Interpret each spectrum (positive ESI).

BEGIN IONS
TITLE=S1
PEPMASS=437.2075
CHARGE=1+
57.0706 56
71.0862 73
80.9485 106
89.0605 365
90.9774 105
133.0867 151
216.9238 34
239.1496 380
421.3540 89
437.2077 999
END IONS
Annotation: Composition C18H39KO7P+; not identified further. Another ion of the same compound would help confirm this. It comes off at 23.2 min.

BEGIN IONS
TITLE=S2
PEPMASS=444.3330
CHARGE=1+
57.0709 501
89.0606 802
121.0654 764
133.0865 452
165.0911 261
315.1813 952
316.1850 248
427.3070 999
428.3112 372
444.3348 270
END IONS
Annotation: [M+NH4]+ of C24H42O6; best candidate, uncertain: CC(C)(C)CC(C)(C)c1ccc(OCCOCCOCCOCCOCCO)cc1. It comes off at 23.2 min.
Peak assignments: 57.0709 = C4H9+ | 121.0654 = C8H9O+ | 165.0911 = C10H13O2+ | 315.1813 = C16H27O6+ | 427.3070 = C24H43O6+ | 444.3348 = precursor
Chance of each structure for C24H42O6 [M+NH4]+: CC(C)(C)CC(C)(C)c1ccc(OCCOCCOCCOCCOCCO)cc1 (55%) | other (45%)

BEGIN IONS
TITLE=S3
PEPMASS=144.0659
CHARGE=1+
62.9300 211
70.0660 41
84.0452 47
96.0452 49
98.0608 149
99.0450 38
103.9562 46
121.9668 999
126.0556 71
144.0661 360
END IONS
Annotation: Composition C6H10NO3+; not identified further. Possibly formed in the source. Much of the strong signal is not assigned to this ion. It comes off at 23.2 min.

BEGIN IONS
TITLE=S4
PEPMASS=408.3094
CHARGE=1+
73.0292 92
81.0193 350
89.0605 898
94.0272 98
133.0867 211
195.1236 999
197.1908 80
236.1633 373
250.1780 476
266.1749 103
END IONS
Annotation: Best ion formula, uncertain: C22H43NNaO4+. It comes off at 23.2 min.
Peak assignments: 73.0292 = C3H5O2+ | 81.0193 = CH5O4+ | 94.0272 = C3H5NNaO+ | 197.1908 = C13H25O+ | 236.1633 = C12H23NNaO2+ | 266.1749 = C13H25NNaO3+

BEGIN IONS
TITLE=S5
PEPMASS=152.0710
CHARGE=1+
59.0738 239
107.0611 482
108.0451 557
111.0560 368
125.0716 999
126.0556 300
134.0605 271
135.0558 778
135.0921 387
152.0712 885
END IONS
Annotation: Composition C8H10NO2+; not identified further. It comes off at 23.2 min.

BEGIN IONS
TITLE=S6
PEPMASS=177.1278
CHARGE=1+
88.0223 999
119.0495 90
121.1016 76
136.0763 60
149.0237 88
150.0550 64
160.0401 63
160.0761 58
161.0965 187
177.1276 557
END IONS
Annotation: Best ion formula, uncertain: C12H17O+. It comes off at 23.2 min.

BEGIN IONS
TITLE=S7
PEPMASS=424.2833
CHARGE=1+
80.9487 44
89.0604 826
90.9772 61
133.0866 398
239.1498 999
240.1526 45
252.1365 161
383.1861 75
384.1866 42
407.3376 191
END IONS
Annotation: Candidate ion formulas, none certain: C20H43NO6P+ (54% of fragment height). If right, neutral C20H42NO6P, [M+H]+. Under C20H43NO6P+: fragment formulas: 252.1365 C10H23NO4P+, 133.0866 C6H13O3+, 89.0604 C4H9O2+. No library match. It comes off at 23.2 min.

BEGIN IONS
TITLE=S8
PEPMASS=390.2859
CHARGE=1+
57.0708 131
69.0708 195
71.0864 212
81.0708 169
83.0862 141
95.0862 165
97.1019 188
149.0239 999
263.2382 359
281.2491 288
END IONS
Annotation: Best ion formula, uncertain: C20H40NO6+. The call may need more than this one scan. It comes off at 23.2 min.
Peak assignments: 57.0708 = C4H9+ | 69.0708 = C5H9+ | 71.0864 = C5H11+ | 81.0708 = C6H9+ | 83.0862 = C6H11+ | 95.0862 = C7H11+ | 97.1019 = C7H13+ | 149.0239 = C8H5O3+ | 263.2382 = C18H31O+ | 281.2491 = C18H33O2+

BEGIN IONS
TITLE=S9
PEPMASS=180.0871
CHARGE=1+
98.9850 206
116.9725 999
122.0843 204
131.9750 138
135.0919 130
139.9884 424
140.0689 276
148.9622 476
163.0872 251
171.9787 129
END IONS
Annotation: Best ion formula, uncertain: C6H14NO5+. Much of the strong signal is not assigned to this ion. It comes off at 23.2 min.

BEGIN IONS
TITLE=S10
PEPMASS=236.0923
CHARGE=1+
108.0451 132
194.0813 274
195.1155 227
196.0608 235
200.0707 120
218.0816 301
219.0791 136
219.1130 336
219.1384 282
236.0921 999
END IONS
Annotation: Composition C12H14NO4+; not identified further. It comes off at 23.2 min.
Peak assignments: 108.0451 = C6H6NO+ | 194.0813 = C10H12NO3+ | 196.0608 = C9H10NO4+ | 200.0707 = C12H10NO2+ | 218.0816 = C12H12NO3+ | 236.0921 = precursor

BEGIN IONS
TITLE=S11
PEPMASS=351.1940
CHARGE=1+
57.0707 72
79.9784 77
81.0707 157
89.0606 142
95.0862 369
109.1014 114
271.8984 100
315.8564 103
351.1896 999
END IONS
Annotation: Best ion formula, uncertain: C18H32KO4+. Another ion of the same compound would help confirm this. It comes off at 23.3 min.
Peak assignments: 57.0707 = C4H9+ | 81.0707 = C6H9+ | 95.0862 = C7H11+ | 109.1014 = C8H13+

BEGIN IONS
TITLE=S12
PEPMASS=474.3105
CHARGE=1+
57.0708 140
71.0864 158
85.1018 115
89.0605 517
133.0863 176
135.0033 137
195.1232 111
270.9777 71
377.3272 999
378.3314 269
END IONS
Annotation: Tentatively CCCCCCCCCCCCCOCCOCCOCCOCCOS(=O)(=O)O or a related isomer (C21H44O8S, [M+NH4]+). It comes off at 23.3 min.
Peak assignments: 57.0708 = C4H9+ | 71.0864 = C5H11+ | 85.1018 = C6H13+ | 89.0605 = C4H9O2+ | 133.0863 = C6H13O3+ | 195.1232 = C8H19O5+ | 377.3272 = C21H45O5+
Chance of each structure for C21H44O8S [M+NH4]+: CCCCCCCCCCCCCOCCOCCOCCOCCOS(=O)(=O)O (52%) | other (48%)

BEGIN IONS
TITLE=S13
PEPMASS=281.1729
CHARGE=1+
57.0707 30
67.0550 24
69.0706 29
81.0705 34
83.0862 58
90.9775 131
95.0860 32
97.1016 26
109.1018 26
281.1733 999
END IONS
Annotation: C14H26NaO4+; most likely C14H26O4 as [M+Na]+. No structure assigned. Another ion of the same compound would help confirm this. It comes off at 23.3 min.
Peak assignments: 57.0707 = C4H9+ | 67.0550 = C5H7+ | 69.0706 = C5H9+ | 81.0705 = C6H9+ | 83.0862 = C6H11+ | 95.0860 = C7H11+ | 97.1016 = C7H13+ | 109.1018 = C8H13+ | 281.1733 = precursor

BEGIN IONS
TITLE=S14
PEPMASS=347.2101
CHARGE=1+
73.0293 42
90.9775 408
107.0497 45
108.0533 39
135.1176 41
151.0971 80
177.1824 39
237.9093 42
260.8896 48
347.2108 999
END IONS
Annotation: Composition C21H28N2NaO+; not identified further. Another ion of the same compound would help confirm this. It comes off at 23.3 min.

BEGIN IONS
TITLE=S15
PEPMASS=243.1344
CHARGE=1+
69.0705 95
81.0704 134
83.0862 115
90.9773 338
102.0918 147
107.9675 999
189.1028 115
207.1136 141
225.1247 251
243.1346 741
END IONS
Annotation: Best ion formula, uncertain: C11H19N2O4+. It comes off at 23.3 min.

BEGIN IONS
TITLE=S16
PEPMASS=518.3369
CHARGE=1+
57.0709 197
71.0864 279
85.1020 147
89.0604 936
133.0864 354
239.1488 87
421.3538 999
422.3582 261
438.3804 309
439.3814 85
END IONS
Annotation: Tentatively CCCCCCCCCCCCCOCCOCCOCCOCCOCCOS(=O)(=O)O or a related isomer (C23H48O9S, [M+NH4]+). Class: Organic sulfuric acids and derivatives. This scan alone may not settle the call. It comes off at 23.3 min.
Peak assignments: 57.0709 = C4H9+ | 71.0864 = C5H11+ | 85.1020 = C6H13+ | 89.0604 = C4H9O2+ | 133.0864 = C6H13O3+ | 421.3538 = C23H49O6+
Chance of each structure for C23H48O9S [M+NH4]+: CCCCCCCCCCCCCOCCOCCOCCOCCOCCOS(=O)(=O)O (65%) | other (35%)

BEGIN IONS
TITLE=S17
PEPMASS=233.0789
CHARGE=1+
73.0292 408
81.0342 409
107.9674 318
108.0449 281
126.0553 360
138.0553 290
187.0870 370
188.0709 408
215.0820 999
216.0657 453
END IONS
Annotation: Composition C11H14NaO4+; not identified further. Another ion of the same compound would help confirm this. Much of the strong signal is not assigned to this ion. It comes off at 23.3 min.

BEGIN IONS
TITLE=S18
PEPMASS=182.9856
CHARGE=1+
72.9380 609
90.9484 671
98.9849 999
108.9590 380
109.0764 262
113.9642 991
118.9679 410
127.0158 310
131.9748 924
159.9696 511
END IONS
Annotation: No confident formula. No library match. It comes off at 23.3 min.

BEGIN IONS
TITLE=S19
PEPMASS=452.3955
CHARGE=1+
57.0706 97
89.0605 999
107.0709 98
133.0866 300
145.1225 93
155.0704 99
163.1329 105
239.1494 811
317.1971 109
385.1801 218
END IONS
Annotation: [M+NH4]+ of C24H50O6; probably CCCCCCCCCCCCCCOCCOCCOCCOCCOCCO or a near isomer. Class: Organooxygen compounds. It comes off at 23.3 min.
Peak assignments: 57.0706 = C4H9+ | 107.0709 = C4H11O3+ | 145.1225 = C8H17O2+ | 155.0704 = C8H11O3+ | 163.1329 = C8H19O3+ | 239.1494 = C10H23O6+
Chance of each structure for C24H50O6 [M+NH4]+: CCCCCCCCCCCCCCOCCOCCOCCOCCOCCO (72%) | other (28%)

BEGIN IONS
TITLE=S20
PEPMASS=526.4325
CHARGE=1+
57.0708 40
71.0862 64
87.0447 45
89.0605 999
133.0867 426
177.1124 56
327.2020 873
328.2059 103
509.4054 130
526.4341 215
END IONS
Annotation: C27H60NO8+; most likely C27H56O8 as [M+NH4]+. No structure assigned. It comes off at 23.3 min.
Peak assignments: 57.0708 = C4H9+ | 71.0862 = C5H11+ | 87.0447 = C4H7O2+ | 526.4341 = precursor
Chance of each structure for C27H56O8 [M+NH4]+: CCCCCCCCCCCCCOCCOCCOCCOCCOCCOCCOCCO (12%) | CCCCCCCCCCCC(C)OCCOCCOCCOCCOCCOCCOCCO (in silico) (6%) | other (82%)

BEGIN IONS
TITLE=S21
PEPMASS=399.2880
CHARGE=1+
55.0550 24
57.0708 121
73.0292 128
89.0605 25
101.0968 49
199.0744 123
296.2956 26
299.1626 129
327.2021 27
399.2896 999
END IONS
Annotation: By mass alone: 101.0968 C6H13O+, 89.0605 C4H9O2+, 73.0292 C3H5O2+. Possible markers: 89.0605 (polyethylene glycol unit). Candidate ion formulas, none certain: C24H40NaO3+ (56% of fragment height). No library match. It comes off at 23.4 min.

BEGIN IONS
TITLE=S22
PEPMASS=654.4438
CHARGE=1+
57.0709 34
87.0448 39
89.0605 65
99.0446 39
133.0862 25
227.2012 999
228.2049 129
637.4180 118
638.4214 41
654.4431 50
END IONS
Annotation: C32H64NO12+; most likely C32H60O12 as [M+NH4]+. No structure assigned. It comes off at 23.4 min.
Peak assignments: 89.0605 = C4H9O2+ | 227.2012 = C14H27O2+ | 637.4180 = C32H61O12+ | 654.4431 = precursor
Chance of each structure for C32H60O12 [M+NH4]+: CCCCCCCCCCCC(=O)OCCOCCOCCOCCOCCOCCOCCOC(=O)CCCCC(=O)O (10%) | CCCCCCCCCCCC(=O)OCCOCCOCCOCCOCCOCCOCCOC1COC2C(O)COC12 (in silico) (3%) | other (87%)

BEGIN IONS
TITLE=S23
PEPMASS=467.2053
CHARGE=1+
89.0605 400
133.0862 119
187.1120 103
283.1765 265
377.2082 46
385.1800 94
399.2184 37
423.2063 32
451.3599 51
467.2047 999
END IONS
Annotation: Best ion formula, uncertain: C25H32NaO7+. Another ion of the same compound would help confirm this. It comes off at 23.4 min.
Peak assignments: 187.1120 = C13H15O+ | 399.2184 = C24H31O5+ | 467.2047 = precursor

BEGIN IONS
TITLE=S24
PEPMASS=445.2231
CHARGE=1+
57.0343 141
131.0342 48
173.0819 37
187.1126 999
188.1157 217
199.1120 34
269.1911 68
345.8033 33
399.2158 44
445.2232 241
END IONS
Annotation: C25H33O7+; most likely C25H32O7 as [M+H]+. No structure assigned. It comes off at 23.4 min.
Peak assignments: 57.0343 = C3H5O+ | 131.0342 = C5H7O4+ | 187.1126 = C13H15O+ | 269.1911 = C19H25O+ | 445.2232 = precursor

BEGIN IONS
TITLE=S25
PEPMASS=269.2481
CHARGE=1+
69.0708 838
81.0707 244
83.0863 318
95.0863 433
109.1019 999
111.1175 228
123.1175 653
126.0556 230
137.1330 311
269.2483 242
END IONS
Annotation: C17H33O2+; most likely C17H32O2 as [M+H]+. No structure assigned. It comes off at 23.4 min.
Peak assignments: 69.0708 = C5H9+ | 81.0707 = C6H9+ | 83.0863 = C6H11+ | 95.0863 = C7H11+ | 109.1019 = C8H13+ | 111.1175 = C8H15+ | 123.1175 = C9H15+ | 137.1330 = C10H17+ | 269.2483 = precursor
Chance of each structure for C17H32O2 [M+H]+: CC(O)CC1C(C)(O)CCC2C(C)(C)CCCC21C (16%) | other (84%)

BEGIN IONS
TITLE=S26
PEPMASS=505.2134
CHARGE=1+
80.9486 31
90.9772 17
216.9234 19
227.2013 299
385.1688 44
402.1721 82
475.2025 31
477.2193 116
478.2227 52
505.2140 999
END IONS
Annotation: Precursor loses CO to 477.2193. Candidate ion formulas, none certain: C32H29N2O4+ (56% of fragment height). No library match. It comes off at 23.4 min.

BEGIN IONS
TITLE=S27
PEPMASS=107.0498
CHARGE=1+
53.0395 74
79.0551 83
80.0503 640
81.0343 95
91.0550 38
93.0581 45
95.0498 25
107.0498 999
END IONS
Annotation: Composition C7H7O+; not identified further. It comes off at 23.4 min.

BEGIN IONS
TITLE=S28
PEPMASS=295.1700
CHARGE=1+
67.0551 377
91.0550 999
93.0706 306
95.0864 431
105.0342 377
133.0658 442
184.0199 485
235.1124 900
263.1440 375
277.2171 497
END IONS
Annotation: Best ion formula, uncertain: C20H23O2+. It comes off at 23.4 min.
Peak assignments: 67.0551 = C5H7+ | 91.0550 = C7H7+ | 93.0706 = C7H9+ | 95.0864 = C7H11+ | 105.0342 = C7H5O+ | 133.0658 = C9H9O+ | 235.1124 = C17H15O+ | 263.1440 = C19H19O+

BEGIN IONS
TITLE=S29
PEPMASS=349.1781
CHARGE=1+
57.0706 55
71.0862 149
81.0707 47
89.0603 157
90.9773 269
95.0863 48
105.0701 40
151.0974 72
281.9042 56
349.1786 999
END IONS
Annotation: Best ion formula, uncertain: C18H30KO4+. The call may need more than this one scan. It comes off at 23.4 min.
Peak assignments: 57.0706 = C4H9+ | 71.0862 = C5H11+ | 81.0707 = C6H9+ | 95.0863 = C7H11+ | 105.0701 = C8H9+ | 151.0974 = C6H15O4+ | 349.1786 = precursor

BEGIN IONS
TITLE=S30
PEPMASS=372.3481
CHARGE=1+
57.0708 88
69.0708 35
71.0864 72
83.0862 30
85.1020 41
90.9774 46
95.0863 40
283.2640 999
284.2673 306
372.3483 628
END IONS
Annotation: [M]+ of C22H46NO3; probably 2-hexadecanoyloxyethyl-(2-hydroxyethyl)-dimethylazanium, CCCCCCCCCCCCCCCC(=O)OCC[N+](C)(C)CCO or a near isomer. It comes off at 23.4 min.
Peak assignments: 57.0708 = C4H9+ | 71.0864 = C5H11+ | 85.1020 = C6H13+ | 95.0863 = C7H11+ | 283.2640 = C18H35O2+ | 372.3483 = precursor
Chance of each structure for C22H46NO3 [M]+: 2-hexadecanoyloxyethyl-(2-hydroxyethyl)-dimethylazanium, CCCCCCCCCCCCCCCC(=O)OCC[N+](C)(C)CCO (78%) | other (22%)

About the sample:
Source: Cyrtopodium glutiniferum
Instrument: Q Exactive Plus
Preparation in this study: Orchid extracts analysed on a Q Exactive Plus mass spectrometer.
Data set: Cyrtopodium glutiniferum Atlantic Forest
